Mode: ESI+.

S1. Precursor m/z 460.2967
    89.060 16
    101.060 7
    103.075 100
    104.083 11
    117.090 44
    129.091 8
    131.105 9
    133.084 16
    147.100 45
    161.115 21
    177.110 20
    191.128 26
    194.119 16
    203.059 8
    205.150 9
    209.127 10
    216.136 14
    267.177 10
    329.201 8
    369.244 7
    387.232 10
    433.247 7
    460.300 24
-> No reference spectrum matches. No formula scored well. Small ions: 104.083 C3H10N3O+, 89.060 C4H9O2+. Often a marker: 89.060 (polyethylene glycol unit); isomers are possible. It comes off at 289 s.

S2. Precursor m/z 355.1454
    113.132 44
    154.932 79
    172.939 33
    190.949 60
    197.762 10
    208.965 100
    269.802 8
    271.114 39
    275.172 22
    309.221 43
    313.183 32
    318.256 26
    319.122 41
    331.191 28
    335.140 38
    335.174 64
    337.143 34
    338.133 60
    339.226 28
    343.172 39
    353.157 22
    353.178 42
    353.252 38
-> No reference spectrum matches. No formula scored well. Neutral losses: HF to 335.140, 2 H2O to 319.122. Small ions: 113.132 C8H17+. It comes off at 347 s.

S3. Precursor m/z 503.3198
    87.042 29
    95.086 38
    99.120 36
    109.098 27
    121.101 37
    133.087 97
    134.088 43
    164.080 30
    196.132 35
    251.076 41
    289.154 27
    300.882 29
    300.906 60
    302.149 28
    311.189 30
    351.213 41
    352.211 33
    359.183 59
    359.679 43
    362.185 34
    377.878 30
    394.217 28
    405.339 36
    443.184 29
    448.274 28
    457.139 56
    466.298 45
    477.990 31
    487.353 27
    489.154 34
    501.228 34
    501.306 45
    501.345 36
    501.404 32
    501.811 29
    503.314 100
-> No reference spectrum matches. No formula scored well. Neutral losses: H3PO4 to 405.339. Small ions: 95.086 C7H11+. It comes off at 382 s.

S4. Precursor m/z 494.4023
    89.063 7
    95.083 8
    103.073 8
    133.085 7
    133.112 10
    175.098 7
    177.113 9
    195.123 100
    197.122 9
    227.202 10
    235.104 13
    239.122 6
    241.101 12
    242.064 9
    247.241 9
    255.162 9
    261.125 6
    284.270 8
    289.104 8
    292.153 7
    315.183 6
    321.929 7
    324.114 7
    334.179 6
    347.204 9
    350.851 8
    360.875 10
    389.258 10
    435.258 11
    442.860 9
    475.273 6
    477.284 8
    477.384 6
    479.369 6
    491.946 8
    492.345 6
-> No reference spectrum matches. Tentative formulas, best first: C26H56NO7+ (score 0.08, explains 56%). It comes off at 388 s.

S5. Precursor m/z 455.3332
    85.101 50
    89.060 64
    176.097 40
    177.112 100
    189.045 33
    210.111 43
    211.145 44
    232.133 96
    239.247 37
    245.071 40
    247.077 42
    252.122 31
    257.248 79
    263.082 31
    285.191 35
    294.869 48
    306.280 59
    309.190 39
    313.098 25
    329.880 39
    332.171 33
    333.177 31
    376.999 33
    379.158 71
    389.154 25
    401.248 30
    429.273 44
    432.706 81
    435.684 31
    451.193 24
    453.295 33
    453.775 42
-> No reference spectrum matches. No formula scored well. Small ions: 89.060 C4H9O2+, 85.101 C6H13+. Often a marker: 89.060 (polyethylene glycol unit); isomers are possible. It comes off at 389 s.

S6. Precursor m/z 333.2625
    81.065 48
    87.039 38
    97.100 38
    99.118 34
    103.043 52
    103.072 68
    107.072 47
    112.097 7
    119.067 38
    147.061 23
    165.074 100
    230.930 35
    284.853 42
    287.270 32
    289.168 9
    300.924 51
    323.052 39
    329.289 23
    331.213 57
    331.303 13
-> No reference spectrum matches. No formula scored well. Small ions: 99.118 C7H15+, 97.100 C7H13+. It comes off at 399 s.

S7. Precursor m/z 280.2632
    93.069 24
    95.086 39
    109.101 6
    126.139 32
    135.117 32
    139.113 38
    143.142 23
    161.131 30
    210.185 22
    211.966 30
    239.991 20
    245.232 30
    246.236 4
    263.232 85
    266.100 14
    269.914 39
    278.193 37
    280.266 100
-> Tentative composition C18H34NO+. It comes off at 407 s.

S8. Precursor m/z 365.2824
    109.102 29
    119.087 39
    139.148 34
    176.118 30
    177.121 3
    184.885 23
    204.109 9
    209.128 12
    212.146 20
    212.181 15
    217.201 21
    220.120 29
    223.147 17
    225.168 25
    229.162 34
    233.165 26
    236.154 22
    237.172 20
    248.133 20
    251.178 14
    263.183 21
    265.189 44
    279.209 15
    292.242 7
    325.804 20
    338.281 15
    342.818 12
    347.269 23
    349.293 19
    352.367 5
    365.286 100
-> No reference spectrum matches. No formula scored well. Neutral losses: H2O to 347.269. Small ions: 139.148 C10H19+. It comes off at 506 s.

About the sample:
Species: Homo sapiens
MS platform: maXis
Material: facial skin swab
Method: C18 reverse phase, ESI positive, maXis
Clinical group: healthy
Extract: ethanol-water 1:1
Project: Shiseido skin samples
Tags: skin, beauty products
